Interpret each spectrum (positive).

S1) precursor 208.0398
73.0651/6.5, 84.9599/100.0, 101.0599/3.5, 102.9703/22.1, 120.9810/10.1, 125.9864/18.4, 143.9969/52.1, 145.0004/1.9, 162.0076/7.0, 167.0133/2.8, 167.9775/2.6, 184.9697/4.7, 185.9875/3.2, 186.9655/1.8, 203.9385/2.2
Likely inorganic or metal-containing ion. Retention time: 2.5 min.

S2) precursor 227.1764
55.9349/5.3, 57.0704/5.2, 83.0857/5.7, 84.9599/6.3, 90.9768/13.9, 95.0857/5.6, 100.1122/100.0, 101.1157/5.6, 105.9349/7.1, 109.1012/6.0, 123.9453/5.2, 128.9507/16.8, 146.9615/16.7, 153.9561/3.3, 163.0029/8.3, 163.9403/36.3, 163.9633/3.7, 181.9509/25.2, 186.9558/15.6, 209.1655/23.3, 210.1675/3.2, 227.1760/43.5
Best ion formula, uncertain: C12H23N2O2+. Retention time: 2.4 min.

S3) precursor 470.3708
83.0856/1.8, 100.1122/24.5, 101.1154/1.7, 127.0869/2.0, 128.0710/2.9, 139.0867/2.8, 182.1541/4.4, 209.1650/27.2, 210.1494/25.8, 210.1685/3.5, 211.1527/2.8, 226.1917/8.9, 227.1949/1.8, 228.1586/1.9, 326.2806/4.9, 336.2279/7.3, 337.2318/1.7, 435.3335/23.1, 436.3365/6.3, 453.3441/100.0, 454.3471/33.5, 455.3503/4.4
[M+NH4]+ of C24H44N4O4; a weak lead is O=C1CCCCC(=O)NCCCCCCNC(=O)CCCCC(=O)NCCCCCCN1 or something close to it. Likely class: Lactams. Retention time: 2.5 min.
Peak formulas, by exact mass: 100.1122 C6H14N+ | 182.1541 C11H20NO+ | 209.1650 C12H21N2O+ | 210.1494 C12H20NO2+ | 226.1917 C12H24N3O+ | 326.2806 C18H36N3O2+ | 435.3335 C24H43N4O3+ (loss of H2O + NH3) | 453.3441 C24H45N4O4+ (loss of NH3)
Ranked candidates for C24H44N4O4 [M+NH4]+: O=C1CCCCC(=O)NCCCCCCNC(=O)CCCCC(=O)NCCCCCCN1: 0.39 | none of these: 0.61

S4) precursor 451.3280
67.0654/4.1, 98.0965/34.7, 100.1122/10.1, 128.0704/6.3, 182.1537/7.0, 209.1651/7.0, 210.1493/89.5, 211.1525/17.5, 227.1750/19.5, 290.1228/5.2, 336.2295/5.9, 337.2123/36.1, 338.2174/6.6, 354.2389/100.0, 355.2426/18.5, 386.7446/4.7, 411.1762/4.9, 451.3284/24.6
Likely formula C24H42N4O4 ([M+H]+, ion C24H43N4O4+). Likely class: Lactams. Retention time: 2.3 min.
Peak formulas, by exact mass: 98.0965 C6H12N+ | 100.1122 C6H14N+ | 128.0704 C6H10NO2+ | 182.1537 C11H20NO+ | 209.1651 C12H21N2O+ | 210.1493 C12H20NO2+ | 227.1750 C12H23N2O2+ | 337.2123 C18H29N2O4+ | 354.2389 C18H32N3O4+ (loss of C6H11N) | 451.3284 C24H43N4O4+ (precursor)
Ranked candidates for C24H42N4O4 [M+H]+: O=C1CCCCC(=O)NCCCCCCNC(=O)CCCCC(=O)NCCCCC=CN1 (in silico): 0.15 | none of these: 0.85

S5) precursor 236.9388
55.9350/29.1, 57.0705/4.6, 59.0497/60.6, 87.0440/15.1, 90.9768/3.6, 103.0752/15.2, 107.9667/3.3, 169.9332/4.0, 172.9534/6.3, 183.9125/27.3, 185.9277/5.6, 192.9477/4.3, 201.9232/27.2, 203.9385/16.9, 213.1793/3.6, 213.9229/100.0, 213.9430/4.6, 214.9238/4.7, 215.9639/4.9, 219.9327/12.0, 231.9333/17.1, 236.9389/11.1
Likely inorganic or metal-containing ion. Retention time: 2.1 min.

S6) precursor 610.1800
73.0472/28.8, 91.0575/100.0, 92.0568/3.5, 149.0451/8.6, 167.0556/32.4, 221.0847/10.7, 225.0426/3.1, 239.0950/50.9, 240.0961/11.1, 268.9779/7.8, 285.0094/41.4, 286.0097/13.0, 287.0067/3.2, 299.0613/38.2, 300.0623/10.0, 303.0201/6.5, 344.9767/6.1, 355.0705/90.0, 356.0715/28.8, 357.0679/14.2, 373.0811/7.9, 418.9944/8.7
Likely siloxane background ion. Retention time: 2.5 min.

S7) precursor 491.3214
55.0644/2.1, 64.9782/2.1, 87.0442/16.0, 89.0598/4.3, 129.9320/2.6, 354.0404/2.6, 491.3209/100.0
Best ion formula, uncertain: C24H44N4NaO5+. This ion alone may not settle the call. Retention time: 2.2 min.
Peak formulas, by exact mass: 87.0442 C4H7O2+ | 491.3209 C24H44N4NaO5+ (precursor)

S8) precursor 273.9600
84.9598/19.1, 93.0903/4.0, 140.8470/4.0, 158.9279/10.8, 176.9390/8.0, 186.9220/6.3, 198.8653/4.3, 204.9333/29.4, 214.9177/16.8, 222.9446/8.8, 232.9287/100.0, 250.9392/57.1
Likely inorganic or metal-containing ion. Retention time: 2.3 min.

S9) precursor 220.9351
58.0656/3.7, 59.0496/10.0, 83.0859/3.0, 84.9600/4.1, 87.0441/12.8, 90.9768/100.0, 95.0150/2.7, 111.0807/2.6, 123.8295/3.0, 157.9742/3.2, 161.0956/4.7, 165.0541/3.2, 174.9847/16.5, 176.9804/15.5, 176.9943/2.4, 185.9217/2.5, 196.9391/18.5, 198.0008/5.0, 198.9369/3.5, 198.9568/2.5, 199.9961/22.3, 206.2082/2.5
Likely inorganic or metal-containing ion. Retention time: 2.1 min.

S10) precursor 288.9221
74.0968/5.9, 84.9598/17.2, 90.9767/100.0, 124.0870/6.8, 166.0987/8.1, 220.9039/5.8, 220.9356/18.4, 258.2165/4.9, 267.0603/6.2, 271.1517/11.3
Likely inorganic or metal-containing ion. Retention time: 2.4 min.

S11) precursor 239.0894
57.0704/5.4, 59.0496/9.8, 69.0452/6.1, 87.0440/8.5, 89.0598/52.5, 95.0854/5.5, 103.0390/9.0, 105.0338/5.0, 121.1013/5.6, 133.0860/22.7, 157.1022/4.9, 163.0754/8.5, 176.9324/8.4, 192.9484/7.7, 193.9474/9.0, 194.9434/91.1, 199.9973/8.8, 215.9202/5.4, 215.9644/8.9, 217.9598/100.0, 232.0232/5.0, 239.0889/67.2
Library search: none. Formula: undetermined. Low-mass fragments fit 89.0598 C4H9O2+, 87.0440 C4H7O2+, 69.0452 C3H5N2+, 59.0496 C3H7O+, 57.0704 C4H9+. Possible markers: 89.0598 (polyethylene glycol unit). Retention time: 2.3 min.

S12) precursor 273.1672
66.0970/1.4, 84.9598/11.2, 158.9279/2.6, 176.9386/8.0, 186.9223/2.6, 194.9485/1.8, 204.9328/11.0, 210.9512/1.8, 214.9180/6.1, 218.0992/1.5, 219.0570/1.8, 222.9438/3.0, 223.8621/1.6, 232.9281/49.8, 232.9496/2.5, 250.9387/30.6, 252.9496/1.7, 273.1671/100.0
Composition C12H26NaO5+; not identified further. This ion alone may not settle the call. Some main peaks are unassigned, so the spectrum may be mixed. Retention time: 2.3 min.

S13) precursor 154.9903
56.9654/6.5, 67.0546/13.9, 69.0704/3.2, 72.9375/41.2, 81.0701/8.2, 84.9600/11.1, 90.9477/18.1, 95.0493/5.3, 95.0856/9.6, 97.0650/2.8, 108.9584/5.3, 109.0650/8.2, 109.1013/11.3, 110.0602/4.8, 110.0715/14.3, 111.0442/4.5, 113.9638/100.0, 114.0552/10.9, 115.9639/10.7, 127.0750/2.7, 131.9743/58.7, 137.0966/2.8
Reads as iron adduct ion (FeC4H7N2O+). Retention time: 2.3 min.

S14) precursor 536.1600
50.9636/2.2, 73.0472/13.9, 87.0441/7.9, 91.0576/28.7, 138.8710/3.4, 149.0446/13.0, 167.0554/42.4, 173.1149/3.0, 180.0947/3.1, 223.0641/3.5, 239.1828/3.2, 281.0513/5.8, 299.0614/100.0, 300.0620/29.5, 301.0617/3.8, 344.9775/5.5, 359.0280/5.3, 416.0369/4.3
Likely siloxane background ion. Retention time: 2.2 min.

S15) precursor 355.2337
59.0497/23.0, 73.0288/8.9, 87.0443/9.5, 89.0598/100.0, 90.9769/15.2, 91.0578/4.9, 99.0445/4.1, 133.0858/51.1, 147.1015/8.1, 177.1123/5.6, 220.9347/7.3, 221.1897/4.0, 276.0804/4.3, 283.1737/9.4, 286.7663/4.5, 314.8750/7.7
[M+H]+ of C16H34O8; a weak lead is COCCOCCOCCOCCOCCOCCOCCCO or something close to it. Likely class: Organooxygen compounds. Retention time: 2.3 min.
Peak formulas, by exact mass: 59.0497 C3H7O+ | 73.0288 C3H5O2+ | 87.0443 C4H7O2+ | 89.0598 C4H9O2+ | 99.0445 C5H7O2+ | 133.0858 C6H13O3+ | 147.1015 C7H15O3+ | 177.1123 C8H17O4+ | 221.1897 C15H25O+ | 283.1737 C12H27O7+ (loss of C4H8O)
Ranked candidates for C16H34O8 [M+H]+: COCCOCCOCCOCCOCCOCCOCCOC: 0.23 | COCCOCCOCCOCCOCCOCCOCCCO: 0.05 | none of these: 0.72

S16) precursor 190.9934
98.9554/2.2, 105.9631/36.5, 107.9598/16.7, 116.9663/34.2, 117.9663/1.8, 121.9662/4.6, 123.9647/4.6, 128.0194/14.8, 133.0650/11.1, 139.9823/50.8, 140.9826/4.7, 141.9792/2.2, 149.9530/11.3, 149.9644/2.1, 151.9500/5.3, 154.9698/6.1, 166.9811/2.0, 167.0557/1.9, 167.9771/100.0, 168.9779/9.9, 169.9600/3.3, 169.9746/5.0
Likely inorganic or metal-containing ion. Retention time: 2.2 min.

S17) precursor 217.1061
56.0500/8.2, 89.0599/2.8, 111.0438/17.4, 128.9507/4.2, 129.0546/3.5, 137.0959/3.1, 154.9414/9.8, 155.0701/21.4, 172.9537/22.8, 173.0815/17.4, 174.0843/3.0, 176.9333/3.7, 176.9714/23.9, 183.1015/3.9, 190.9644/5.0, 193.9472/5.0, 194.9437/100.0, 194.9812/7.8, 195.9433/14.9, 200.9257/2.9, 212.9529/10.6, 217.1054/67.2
Best ion formula, uncertain: C10H17O5+. The call may need more than this one scan. Some main peaks are unassigned, so the spectrum may be mixed. Retention time: 2.3 min.

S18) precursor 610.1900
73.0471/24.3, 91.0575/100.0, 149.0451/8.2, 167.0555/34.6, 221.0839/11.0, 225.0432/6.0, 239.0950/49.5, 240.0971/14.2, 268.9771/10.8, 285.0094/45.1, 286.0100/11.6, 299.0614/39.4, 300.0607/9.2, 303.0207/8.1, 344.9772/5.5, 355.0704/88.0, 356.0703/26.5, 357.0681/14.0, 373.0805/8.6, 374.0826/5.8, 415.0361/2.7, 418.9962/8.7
Likely siloxane background ion. Retention time: 2.2 min.

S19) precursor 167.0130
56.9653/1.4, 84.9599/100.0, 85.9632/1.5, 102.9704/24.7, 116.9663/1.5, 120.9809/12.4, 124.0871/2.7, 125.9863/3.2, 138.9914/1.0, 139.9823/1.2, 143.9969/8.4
Likely inorganic or metal-containing ion. Retention time: 2.2 min.

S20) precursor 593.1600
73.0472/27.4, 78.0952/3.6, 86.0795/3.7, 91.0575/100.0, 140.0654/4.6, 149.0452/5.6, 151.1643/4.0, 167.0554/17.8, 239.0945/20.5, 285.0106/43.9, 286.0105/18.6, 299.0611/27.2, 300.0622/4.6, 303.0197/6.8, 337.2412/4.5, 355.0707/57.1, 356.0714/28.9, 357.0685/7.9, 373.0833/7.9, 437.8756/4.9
Likely siloxane background ion. Retention time: 2.3 min.

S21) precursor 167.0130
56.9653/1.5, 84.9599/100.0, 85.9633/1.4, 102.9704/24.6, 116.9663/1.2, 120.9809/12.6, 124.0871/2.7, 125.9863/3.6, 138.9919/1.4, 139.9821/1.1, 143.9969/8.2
Likely inorganic or metal-containing ion. Retention time: 2.5 min.

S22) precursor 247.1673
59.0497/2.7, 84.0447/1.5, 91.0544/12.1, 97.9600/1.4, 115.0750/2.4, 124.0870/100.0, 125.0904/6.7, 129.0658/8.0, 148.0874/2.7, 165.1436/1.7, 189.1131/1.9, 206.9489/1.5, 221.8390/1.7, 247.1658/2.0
The ion at 124.0870 would be the monomer if this is a proton-bound dimer. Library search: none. Tentative formulas, best first: C16H23O2+, score 0.30. Retention time: 2.2 min.

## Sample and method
MS platform: Q Exactive
Run type: blank
Method: Q Exactive, Vanquish, DDA, positive mode
Title: cyclic peptide 94NPD2 - positive mode
Repository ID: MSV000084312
